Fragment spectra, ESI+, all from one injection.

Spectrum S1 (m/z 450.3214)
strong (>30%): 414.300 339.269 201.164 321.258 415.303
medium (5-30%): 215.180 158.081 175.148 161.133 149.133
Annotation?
[M+H]+ of C26H43NO5, probably Glycoursodeoxycholic acid, CC(CCC(=O)NCC(=O)O)C1CCC2C3C(O)CC4CC(O)CCC4(C)C3CCC12C. (p = 0.84). Observed at 349 s.
Peaks:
414.300 C26H40NO3+ (loss of 2 H2O)
339.269 C24H35O+ (loss of C2H9NO4)
321.258 C24H33+ (loss of C2H11NO5)
215.180 C16H23+
201.164 C15H21+
175.148 C13H19+
161.133 C12H17+
158.081 C7H12NO3+ (*C(C)CCC(=O)NCC(=O)O)
149.133 C11H17+
Structure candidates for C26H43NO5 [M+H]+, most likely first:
Glycoursodeoxycholic acid, CC(CCC(=O)NCC(=O)O)C1CCC2C3C(O)CC4CC(O)CCC4(C)C3CCC12C 0.84
glycodeoxycholic acid, CC(CCC(=O)NCC(=O)O)C1CCC2C3CCC4CC(O)CCC4(C)C3CC(O)C12C 0.03
something else 0.13

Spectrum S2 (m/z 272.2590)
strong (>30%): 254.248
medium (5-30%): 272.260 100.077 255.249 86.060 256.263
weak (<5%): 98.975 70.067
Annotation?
C16H34NO2+; most likely C16H33NO2 as [M+H]+. No structure assigned. (p = 0.81). Observed at 354 s.
Peaks:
272.260 C16H34NO2+ precursor
254.248 C16H32NO+ (loss of H2O)
86.060 C4H8NO+ (loss of C12H26O)
Structure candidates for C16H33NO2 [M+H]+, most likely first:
CCCCCCCCCCCCN1CCOC(O)C1 (in silico) 0.11
something else 0.89

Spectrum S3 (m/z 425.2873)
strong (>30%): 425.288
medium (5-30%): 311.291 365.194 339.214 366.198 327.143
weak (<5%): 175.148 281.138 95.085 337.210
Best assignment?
Ion formula probably C22H42NaO6+. Observed at 483 s.

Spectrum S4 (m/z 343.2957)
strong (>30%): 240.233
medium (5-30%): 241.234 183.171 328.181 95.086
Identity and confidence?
Ion formula probably C19H39N2O3+. This spectrum alone may not be enough to confirm it. Observed at 343 s.

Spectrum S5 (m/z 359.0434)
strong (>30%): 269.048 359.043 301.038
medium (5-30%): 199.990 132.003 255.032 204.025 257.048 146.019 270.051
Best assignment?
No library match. Formula candidates: C9H12N4NaO10+ (score 0.15, explains 87%). Observed at 14 s.

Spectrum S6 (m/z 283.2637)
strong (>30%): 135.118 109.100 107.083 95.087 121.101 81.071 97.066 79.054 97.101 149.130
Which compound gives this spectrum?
Ion formula C18H35O2+; adduct and structure open. A better scan would help confirm this. Observed at 468 s.

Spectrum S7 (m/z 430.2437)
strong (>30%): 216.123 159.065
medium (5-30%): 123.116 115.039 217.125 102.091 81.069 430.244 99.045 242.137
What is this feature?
[M+H]+ of C21H35NO8, probably COC(=O)CCC(=O)OCCN1C(C)(C)CC(OC(=O)CCC(=O)OC)CC1(C)C. Likely class: Carboxylic acids and derivatives. (p = 0.78). Observed at 238 s.
Peaks:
430.244 C21H36NO8+ precursor
242.137 C12H20NO4+ (loss of C9H16O4)
216.123 C10H18NO4+
159.065 C7H11O4+ (*CCOC(=O)CCC(=O)OC)
123.116 C9H15+
115.039 C5H7O3+ (*C(=O)CCC(=O)OC)
102.091 C5H12NO+
99.045 C5H7O2+
81.069 C6H9+
Structure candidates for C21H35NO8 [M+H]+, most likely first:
COC(=O)CCC(=O)OCCN1C(C)(C)CC(OC(=O)CCC(=O)OC)CC1(C)C 0.78
something else 0.22

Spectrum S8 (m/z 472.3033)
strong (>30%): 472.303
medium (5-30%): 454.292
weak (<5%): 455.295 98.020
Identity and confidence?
Likely glycodeoxycholic acid, CC(CCC(=O)NCC(=O)O)C1CCC2C3CCC4CC(O)CCC4(C)C3CC(O)C12C or a close isomer (C26H43NO5, [M+Na]+). Likely class: Steroids and steroid derivatives. A better scan would help confirm this. (p = 0.76). Observed at 351 s.
Peaks:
472.303 C26H43NNaO5+ precursor
454.292 C26H41NNaO4+ (loss of H2O)
Structure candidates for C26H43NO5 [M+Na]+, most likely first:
glycodeoxycholic acid, CC(CCC(=O)NCC(=O)O)C1CCC2C3CCC4CC(O)CCC4(C)C3CC(O)C12C 0.40
Glycoursodeoxycholic acid, CC(CCC(=O)NCC(=O)O)C1CCC2C3C(O)CC4CC(O)CCC4(C)C3CCC12C 0.04
Glycohyodeoxycholic acid, CC(CCC(=O)NCC(=O)O)C1CCC2C3CC(O)C4CC(O)CCC4(C)C3CCC12C 0.04
something else 0.52

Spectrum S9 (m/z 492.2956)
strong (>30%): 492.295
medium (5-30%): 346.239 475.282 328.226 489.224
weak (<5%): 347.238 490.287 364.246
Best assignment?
Ion formula probably C27H42NO7+. A better scan would help confirm this. Observed at 287 s.

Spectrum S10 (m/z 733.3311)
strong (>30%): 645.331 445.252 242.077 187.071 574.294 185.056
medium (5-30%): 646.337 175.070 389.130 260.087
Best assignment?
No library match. No confident formula. Observed at 225 s.

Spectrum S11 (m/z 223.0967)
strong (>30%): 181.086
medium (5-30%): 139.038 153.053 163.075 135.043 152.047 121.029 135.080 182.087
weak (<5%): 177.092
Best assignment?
Ion formula C12H15O4+; adduct and structure open. Likely class: Fatty Acyls. (p = 1.00). Observed at 313 s.
Peaks:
181.086 C10H13O3+ (loss of C2H2O)
163.075 C10H11O2+ (loss of C2H4O2)
152.047 C8H8O3+•
139.038 C7H7O3+ (loss of C5H8O)
135.080 C9H11O+ (loss of C3H4O3)
135.043 C8H7O2+ (loss of C4H8O2)
121.029 C7H5O2+ (loss of C5H10O2)
Structure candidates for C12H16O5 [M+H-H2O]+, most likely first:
CMPF, CCCc1oc(CCC(=O)O)c(C(=O)O)c1C 0.30
something else 0.70

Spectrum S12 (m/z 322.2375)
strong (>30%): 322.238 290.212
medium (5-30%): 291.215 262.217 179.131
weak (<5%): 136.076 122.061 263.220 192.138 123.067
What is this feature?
[M+H]+ of C19H31NO3; a weak lead is methyl 12-(5-hydroxy-6-methyl-2-pyridinyl)dodecanoate, COC(=O)CCCCCCCCCCCc1ccc(O)c(C)n1 or something close to it. (p = 0.50). Observed at 318 s.
Peaks:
322.238 C19H32NO3+ precursor
290.212 C18H28NO2+ (loss of CH4O)
262.217 C17H28NO+ (loss of C2H4O2)
192.138 C12H18NO+ (loss of C7H14O2)
179.131 C11H17NO+•
136.076 C8H10NO+ (loss of C11H22O2)
122.061 C7H8NO+
Structure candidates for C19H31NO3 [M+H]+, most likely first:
methyl 12-(5-hydroxy-6-methyl-2-pyridinyl)dodecanoate, COC(=O)CCCCCCCCCCCc1ccc(O)c(C)n1 0.27
something else 0.73

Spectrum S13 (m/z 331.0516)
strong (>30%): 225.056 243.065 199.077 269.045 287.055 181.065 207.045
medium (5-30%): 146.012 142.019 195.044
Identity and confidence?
Probably not a sample metabolite as such: calcium adduct ion, CaC12H19O6S+. (p = 0.72). Observed at 18 s.

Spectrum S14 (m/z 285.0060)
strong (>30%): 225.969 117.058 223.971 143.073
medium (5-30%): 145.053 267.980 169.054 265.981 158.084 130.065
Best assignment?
Likely metal adduct ion. (p = 0.60). Observed at 210 s.

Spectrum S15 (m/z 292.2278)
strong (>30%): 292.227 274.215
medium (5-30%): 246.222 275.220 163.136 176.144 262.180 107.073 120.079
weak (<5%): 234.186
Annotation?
C18H30NO2+; most likely C18H29NO2 as [M+H]+. No structure assigned. A better scan would help confirm this. (p = 0.91). Observed at 287 s.
Peaks:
292.227 C18H30NO2+ precursor
274.215 C18H28NO+ (loss of H2O)
262.180 C16H24NO2+ (loss of C2H6)
234.186 C15H24NO+ (loss of C3H6O)
176.144 C12H18N+ (loss of C6H12O2)
163.136 C11H17N+•
107.073 C7H9N+•

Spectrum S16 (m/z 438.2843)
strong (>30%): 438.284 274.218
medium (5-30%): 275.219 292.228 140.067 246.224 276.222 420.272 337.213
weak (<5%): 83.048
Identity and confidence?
Ion formula probably C24H40NO6+. A better scan would help confirm this. Observed at 279 s.

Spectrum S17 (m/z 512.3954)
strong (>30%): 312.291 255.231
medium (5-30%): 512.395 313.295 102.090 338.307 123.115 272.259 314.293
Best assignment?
Ion formula probably C29H54NO6+. A better scan would help confirm this. Observed at 439 s.

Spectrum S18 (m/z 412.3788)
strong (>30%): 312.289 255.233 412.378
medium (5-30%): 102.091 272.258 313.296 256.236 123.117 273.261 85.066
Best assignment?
C25H50NO3+; most likely C25H49NO3 as [M+H]+. No structure assigned. Likely class: Fatty Acyls. (p = 0.88). Observed at 429 s.
Peaks:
412.378 C25H50NO3+ precursor
312.289 C19H38NO2+ (loss of C6H12O)
272.258 C16H34NO2+ (loss of C9H16O)
255.233 C16H31O2+ (loss of C9H19NO)
123.117 C9H15+
102.091 C5H12NO+
Structure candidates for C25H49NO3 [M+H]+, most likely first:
CCCCCCCCCCCCCC(=O)OCCN1C(C)(C)CC(O)CC1(C)C (in silico) 0.18
something else 0.82

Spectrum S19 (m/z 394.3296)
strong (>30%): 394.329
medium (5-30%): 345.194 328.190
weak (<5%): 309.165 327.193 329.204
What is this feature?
Ion formula probably C22H45NNaO3+. This ion alone may not settle the call. Observed at 443 s.

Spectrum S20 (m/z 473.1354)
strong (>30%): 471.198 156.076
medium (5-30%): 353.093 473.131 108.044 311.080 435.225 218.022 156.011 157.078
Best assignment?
C18H25N4O9S+; most likely C18H24N4O9S as [M+H]+. No structure assigned. Observed at 225 s.

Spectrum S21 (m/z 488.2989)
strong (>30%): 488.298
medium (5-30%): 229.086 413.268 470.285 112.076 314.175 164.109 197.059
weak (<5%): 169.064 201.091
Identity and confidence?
Likely glycocholic acid, CC(CCC(=O)NCC(=O)O)C1CCC2C3C(O)CC4CC(O)CCC4(C)C3CC(O)C12C or a close isomer (C26H43NO6, [M+Na]+). (p = 0.76). Observed at 318 s.
Peaks:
488.298 C26H43NNaO6+ precursor
470.285 C26H41NNaO5+ (loss of H2O)
413.268 C26H37O4+ (loss of H6NNaO2)
229.086 C14H13O3+
201.091 C13H13O2+
197.059 C13H9O2+
169.064 C12H9O+
112.076 C6H10NO+
Structure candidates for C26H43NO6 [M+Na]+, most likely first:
CC(CCC(=O)NCC(=O)O)C1CCC2C3CC(O)C4CC(O)CCC4(C)C3CC(O)C12C 0.08
glycocholic acid, CC(CCC(=O)NCC(=O)O)C1CCC2C3C(O)CC4CC(O)CCC4(C)C3CC(O)C12C 0.04
glycohyocholic acid, CC(CCC(=O)NCC(=O)O)C1CCC2C3C(O)C(O)C4CC(O)CCC4(C)C3CCC12C 0.03
CC(CCC(=O)NCC(=O)O)C1CCC2C3(O)CCC4CC(O)CCC4(C)C3CC(O)C12C 0.03
something else 0.82

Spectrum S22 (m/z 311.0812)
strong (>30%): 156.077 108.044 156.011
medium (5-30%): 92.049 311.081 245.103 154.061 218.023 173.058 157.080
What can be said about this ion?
[M+H]+ of C12H14N4O4S, probably Sulfadimethoxine, COc1cc(NS(=O)(=O)c2ccc(N)cc2)nc(OC)n1. (p = 0.79). Observed at 265 s.
Peaks:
311.081 C12H15N4O4S+ precursor
245.103 C12H13N4O2+ (loss of H2O2S)
218.023 C6H8N3O4S+ (*S(=O)(=O)Nc1cc(OC)nc(OC)n1)
156.077 C6H10N3O2+ (*Nc1cc(OC)nc(OC)n1)
156.011 C6H6NO2S+ (*S(=O)(=O)c1ccc(N)cc1)
154.061 C6H8N3O2+ (*Nc1cc(OC)nc(OC)n1)
108.044 C6H6NO+
92.049 C6H6N+ (*c1ccc(N)cc1)
Structure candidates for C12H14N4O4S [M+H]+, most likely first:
Sulfadimethoxine, COc1cc(NS(=O)(=O)c2ccc(N)cc2)nc(OC)n1 0.79
sulphamoprine, COc1cc(OC)nc(NS(=O)(=O)c2ccc(N)cc2)n1 0.09
Sulfadoxine, COc1ncnc(NS(=O)(=O)c2ccc(N)cc2)c1OC 0.05
something else 0.07

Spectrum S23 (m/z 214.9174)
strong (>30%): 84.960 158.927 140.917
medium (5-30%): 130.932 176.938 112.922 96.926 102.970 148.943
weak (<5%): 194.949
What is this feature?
Likely inorganic or metal-containing ion. (p = 0.80). Observed at 12 s.

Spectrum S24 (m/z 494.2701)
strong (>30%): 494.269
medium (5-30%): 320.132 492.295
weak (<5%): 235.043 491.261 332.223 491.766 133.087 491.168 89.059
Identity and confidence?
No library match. No confident formula. Fragments with one fitting formula: 89.059 C4H9O2+. Observed at 264 s.

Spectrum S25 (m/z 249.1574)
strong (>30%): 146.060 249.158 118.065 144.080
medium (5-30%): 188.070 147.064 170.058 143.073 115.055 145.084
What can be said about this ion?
Ion formula C12H22N2NaO2+; adduct and structure open. This ion alone may not settle the call. Observed at 94 s.

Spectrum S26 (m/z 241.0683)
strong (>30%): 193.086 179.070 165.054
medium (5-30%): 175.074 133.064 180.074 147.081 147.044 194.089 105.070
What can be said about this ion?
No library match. No confident formula. Observed at 231 s.

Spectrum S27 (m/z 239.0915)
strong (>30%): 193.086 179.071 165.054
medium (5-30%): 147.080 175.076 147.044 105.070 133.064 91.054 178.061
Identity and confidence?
C12H15O5+; most likely C12H14O5 as [M+H]+. No structure assigned. (p = 0.78). Observed at 233 s.
Peaks:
193.086 C11H13O3+ (loss of CH2O2)
179.071 C10H11O3+ (loss of C2H4O2)
178.061 C10H10O3+•
165.054 C9H9O3+ (loss of C3H6O2)
147.080 C10H11O+ (loss of C2H4O4)
147.044 C9H7O2+ (loss of C3H8O3)
133.064 C9H9O+ (loss of C3H6O4)
105.070 C8H9+ (loss of C4H6O5)
91.054 C7H7+ (loss of C5H8O5)
Structure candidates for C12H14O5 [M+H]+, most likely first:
3-carboxy-4-methyl-5-propylene-2-furanpropanoic acid, CC=Cc1oc(CCC(=O)O)c(C(=O)O)c1C 0.35
3,4-dimethyl-5-carboxyethyl-2-furanacrylic acid, Cc1c(C=CC(=O)O)oc(CCC(=O)O)c1C 0.05
something else 0.60

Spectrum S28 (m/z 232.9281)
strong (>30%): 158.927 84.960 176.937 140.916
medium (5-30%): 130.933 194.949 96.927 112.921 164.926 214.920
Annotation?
Likely inorganic or metal-containing ion. (p = 0.80). Observed at 13 s.

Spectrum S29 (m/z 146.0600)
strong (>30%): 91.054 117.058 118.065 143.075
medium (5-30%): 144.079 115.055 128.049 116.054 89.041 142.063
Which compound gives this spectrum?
Ion formula C9H8NO+; adduct and structure open. A better scan would help confirm this. (p = 0.98). Observed at 61 s.
Peaks:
128.049 C9H6N+ (loss of H2O)
118.065 C8H8N+ (loss of CO)
117.058 C8H7N+•
91.054 C7H7+ (loss of C2HNO)

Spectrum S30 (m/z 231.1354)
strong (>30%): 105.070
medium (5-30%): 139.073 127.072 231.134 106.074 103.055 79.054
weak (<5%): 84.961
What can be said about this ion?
C11H15N6+; most likely C11H14N6 as [M+H]+. No structure assigned. (p = 0.79). Observed at 217 s.
Peaks:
231.134 C11H15N6+ precursor
79.054 C6H7+ (loss of C5H8N6)
Structure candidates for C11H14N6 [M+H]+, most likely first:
2-N-[(2-methylphenyl)methyl]-1,3,5-triazine-2,4,6-triamine, Cc1ccccc1CNc1nc(N)nc(N)n1 0.50
2-N-[(4-methylphenyl)methyl]-1,3,5-triazine-2,4,6-triamine, Cc1ccc(CNc2nc(N)nc(N)n2)cc1 0.04
something else 0.46

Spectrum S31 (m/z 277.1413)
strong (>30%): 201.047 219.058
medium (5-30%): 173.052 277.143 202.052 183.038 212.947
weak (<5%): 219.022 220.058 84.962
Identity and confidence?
Ion formula C14H22NaO4+; adduct and structure open. This ion alone may not settle the call. Much of the strong signal is not assigned to this ion. Observed at 334 s.

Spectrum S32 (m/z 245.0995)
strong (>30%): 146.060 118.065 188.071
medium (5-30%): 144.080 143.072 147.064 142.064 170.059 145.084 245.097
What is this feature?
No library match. No confident formula. Fragments with one fitting formula: 118.065 C8H8N+. Observed at 94 s.

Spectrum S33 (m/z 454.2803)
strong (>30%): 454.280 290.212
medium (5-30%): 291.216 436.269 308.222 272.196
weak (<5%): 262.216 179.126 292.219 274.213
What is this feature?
C24H40NO7+; most likely C24H39NO7 as [M+H]+. No structure assigned. (p = 0.87). Observed at 272 s.
Peaks:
454.280 C24H40NO7+ precursor
436.269 C24H38NO6+ (loss of H2O)
308.222 C18H30NO3+ (loss of C6H10O4)
290.212 C18H28NO2+ (loss of C6H12O5)
262.216 C17H28NO+ (loss of C7H12O6)

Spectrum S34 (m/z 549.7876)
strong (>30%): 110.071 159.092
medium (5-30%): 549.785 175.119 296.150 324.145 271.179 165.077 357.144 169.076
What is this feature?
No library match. No confident formula. Fragments with one fitting formula: 159.092 C10H11N2+, 110.071 C5H8N3+. Observed at 221 s.

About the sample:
Sample origin: Homo sapiens
Acquired on: maXis
Preparation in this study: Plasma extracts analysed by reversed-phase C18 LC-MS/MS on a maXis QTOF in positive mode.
Material: blood plasma
Method: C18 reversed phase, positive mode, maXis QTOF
Title: ONR - Human-Plasma - QTOF
